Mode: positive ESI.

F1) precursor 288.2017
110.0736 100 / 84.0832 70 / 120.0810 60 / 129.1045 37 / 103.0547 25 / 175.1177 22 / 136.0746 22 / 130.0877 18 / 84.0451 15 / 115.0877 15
By mass alone: 84.0451 C4H6NO+. Formula: undetermined. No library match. Observed at 233 s.

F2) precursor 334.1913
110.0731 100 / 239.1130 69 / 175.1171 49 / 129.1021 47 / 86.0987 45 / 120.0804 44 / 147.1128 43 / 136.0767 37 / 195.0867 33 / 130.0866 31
By mass alone: 120.0804 C8H10N+. Formula: undetermined. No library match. Observed at 233 s.

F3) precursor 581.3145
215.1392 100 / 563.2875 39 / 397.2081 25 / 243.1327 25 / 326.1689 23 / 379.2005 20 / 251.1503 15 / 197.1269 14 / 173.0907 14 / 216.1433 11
Formula: undetermined. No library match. Observed at 234 s.

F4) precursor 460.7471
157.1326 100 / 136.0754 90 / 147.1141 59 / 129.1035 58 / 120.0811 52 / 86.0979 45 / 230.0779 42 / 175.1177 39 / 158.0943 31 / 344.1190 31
By mass alone: 120.0811 C8H10N+. Formula: undetermined. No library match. Observed at 235 s.

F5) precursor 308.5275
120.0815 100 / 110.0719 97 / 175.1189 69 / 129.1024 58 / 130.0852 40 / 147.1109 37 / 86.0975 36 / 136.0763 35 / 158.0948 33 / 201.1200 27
By mass alone: 86.0975 C5H12N+. Formula: undetermined. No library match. Observed at 235 s.

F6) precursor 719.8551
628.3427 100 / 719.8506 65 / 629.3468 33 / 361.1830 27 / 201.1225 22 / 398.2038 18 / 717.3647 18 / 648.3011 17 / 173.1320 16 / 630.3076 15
By mass alone: 173.1320 C13H17+. Formula: undetermined. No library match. Observed at 236 s.

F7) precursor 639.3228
263.1382 100 C14H19N2O3+ / 295.1648 69 C15H23N2O4+ / 313.1751 63 C15H25N2O5+ / 323.1601 39 / 331.1875 35 / 293.1494 31 C15H21N2O4+ / 265.1531 31 C14H21N2O3+ / 116.0720 30 / 279.1331 30 C14H19N2O4+ / 341.1699 29 C16H25N2O6+
Best ion formula, uncertain: C30H47N4O11+. This scan alone may not settle the call. Observed at 237 s.
Structure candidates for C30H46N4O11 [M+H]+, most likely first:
  0.07 CC(C)CC(NC(=O)C(NCC(=O)C(O)C(O)C(O)CO)C(C)O)C(=O)NC(Cc1ccccc1)C(=O)N1CCCC1C(=O)O (in silico)
  0.04 CCC(C)C(NC(=O)C(NCC(=O)C(O)C(O)C(O)CO)C(C)O)C(=O)NC(Cc1ccccc1)C(=O)N1CCCC1C(=O)O (in silico)
  0.89 other

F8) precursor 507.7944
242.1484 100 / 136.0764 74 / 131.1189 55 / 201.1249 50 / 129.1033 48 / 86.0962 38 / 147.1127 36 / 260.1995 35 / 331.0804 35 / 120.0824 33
By mass alone: 131.1189 C6H15N2O+, 86.0962 C5H12N+. Formula: undetermined. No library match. Observed at 238 s.

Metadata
Organism: Mus musculus
Acquired on: maXis
Extract: methanol-water (7:3)
Health: healthy
Background: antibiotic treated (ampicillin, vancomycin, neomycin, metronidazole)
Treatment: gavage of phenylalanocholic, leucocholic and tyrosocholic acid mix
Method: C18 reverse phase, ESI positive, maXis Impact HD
Material: ileum
Study: Antibiotic Mice All Tissue
Tags: Antibiotics, Bile Acids, Mice tissue
